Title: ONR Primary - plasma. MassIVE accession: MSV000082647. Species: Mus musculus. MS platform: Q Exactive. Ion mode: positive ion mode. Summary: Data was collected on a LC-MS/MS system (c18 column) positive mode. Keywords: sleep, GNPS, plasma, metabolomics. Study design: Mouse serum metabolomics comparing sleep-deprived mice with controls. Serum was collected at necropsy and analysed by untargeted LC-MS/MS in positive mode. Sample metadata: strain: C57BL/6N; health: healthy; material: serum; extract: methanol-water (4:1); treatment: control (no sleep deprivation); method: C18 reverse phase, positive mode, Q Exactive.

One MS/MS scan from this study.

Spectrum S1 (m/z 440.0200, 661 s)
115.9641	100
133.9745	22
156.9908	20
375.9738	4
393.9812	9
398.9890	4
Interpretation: Likely inorganic or metal-containing ion. (p = 0.80)
